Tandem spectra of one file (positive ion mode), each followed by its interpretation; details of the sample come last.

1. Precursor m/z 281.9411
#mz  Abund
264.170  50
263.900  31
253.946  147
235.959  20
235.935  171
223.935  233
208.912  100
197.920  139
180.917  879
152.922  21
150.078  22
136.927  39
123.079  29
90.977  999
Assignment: Likely inorganic or metal-containing ion. Retention 0.8 min.

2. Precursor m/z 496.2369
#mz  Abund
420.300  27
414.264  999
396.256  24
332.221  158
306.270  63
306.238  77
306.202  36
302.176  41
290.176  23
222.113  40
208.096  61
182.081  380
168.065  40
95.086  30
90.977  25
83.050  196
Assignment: Likely formula C25H37NO7S ([M+H]+, ion C25H38NO7S+). Class: Prenol lipids. Retention 0.8 min.

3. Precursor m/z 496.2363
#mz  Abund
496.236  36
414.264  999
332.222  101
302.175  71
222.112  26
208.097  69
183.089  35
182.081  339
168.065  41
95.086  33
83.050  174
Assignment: Assigned ions: 414.264 C25H36NO4+, 332.222 C20H30NO3+, 182.081 C9H12NO3+, 83.050 C5H7O+. Likely formula C25H37NO7S ([M+H]+, ion C25H38NO7S+). Class: Prenol lipids. Retention 4.5 min.

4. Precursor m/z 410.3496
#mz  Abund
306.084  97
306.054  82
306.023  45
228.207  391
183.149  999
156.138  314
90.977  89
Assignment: No confident formula. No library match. Retention 4.5 min.

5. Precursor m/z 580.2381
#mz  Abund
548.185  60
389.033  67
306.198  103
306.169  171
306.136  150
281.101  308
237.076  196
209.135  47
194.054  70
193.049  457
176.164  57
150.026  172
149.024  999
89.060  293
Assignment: Low-mass fragments fit 89.060 C4H9O2+. Often a marker: 89.060 (polyethylene glycol unit); isomers are possible. No confident formula. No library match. Retention 5.2 min.

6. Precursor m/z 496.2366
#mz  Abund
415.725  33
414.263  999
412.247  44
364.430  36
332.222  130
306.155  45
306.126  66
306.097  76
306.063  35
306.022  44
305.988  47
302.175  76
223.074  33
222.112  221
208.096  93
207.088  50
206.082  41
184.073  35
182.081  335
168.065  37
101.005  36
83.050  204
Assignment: Likely formula C25H37NO7S ([M+H]+, ion C25H38NO7S+). Class: Prenol lipids. Retention 6.4 min.

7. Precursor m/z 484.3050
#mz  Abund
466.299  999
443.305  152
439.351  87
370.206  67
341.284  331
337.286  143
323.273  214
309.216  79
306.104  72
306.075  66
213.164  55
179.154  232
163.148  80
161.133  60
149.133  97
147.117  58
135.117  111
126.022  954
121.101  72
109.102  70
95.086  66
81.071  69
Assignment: Low-mass fragments fit 163.148 C12H19+, 161.133 C12H17+, 149.133 C11H17+, 135.117 C10H15+, 121.101 C9H13+, 109.102 C8H13+, 95.086 C7H11+, 81.071 C6H9+. No confident formula. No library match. Retention 6.8 min.

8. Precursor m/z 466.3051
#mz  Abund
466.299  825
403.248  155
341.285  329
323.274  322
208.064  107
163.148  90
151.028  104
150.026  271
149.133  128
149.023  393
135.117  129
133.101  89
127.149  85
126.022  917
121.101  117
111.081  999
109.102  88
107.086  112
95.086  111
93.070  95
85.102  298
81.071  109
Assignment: Low-mass fragments fit 149.133 C11H17+, 135.117 C10H15+, 121.101 C9H13+, 111.081 C7H11O+, 107.086 C8H11+, 95.086 C7H11+, 85.102 C6H13+, 81.071 C6H9+. No confident formula. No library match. Retention 6.8 min.

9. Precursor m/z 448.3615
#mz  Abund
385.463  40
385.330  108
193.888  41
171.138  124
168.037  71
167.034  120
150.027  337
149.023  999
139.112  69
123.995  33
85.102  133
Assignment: Low-mass fragments fit 171.138 C10H19O2+, 139.112 C9H15O+, 85.102 C6H13+. No confident formula. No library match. Retention 7.2 min.

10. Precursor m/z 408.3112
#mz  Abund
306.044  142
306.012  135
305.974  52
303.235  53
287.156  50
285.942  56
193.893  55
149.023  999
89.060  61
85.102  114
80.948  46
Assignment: Fragment formulas: 149.023 C8H5O3+, 85.102 C6H13+. Likely formula C24H38O4 ([M+NH4]+, ion C24H42NO4+). Class: Benzene and substituted derivatives. Retention 7.5 min.
Candidates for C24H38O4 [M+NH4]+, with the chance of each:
Dioctyl Phthalate, CCCCCCCCOC(=O)c1ccccc1C(=O)OCCCCCCCC 0.08
Diisooctyl phthalate, CC(C)CCCCCOC(=O)c1ccccc1C(=O)OCCCCCC(C)C 0.03
something else 0.89

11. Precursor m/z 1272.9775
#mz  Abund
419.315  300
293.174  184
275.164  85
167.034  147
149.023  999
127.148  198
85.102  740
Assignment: Low-mass fragments fit 127.148 C9H19+, 85.102 C6H13+. No confident formula. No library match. Retention 8.1 min.

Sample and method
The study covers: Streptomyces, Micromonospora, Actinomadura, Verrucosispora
MS platform: Q Exactive
Sample metadata: time: 7 days; medium: medium A1; material: bacterial culture crude extract; extract: ethyl acetate; strain: PTE-062; method: Q Exactive, C18, positive mode
Dataset: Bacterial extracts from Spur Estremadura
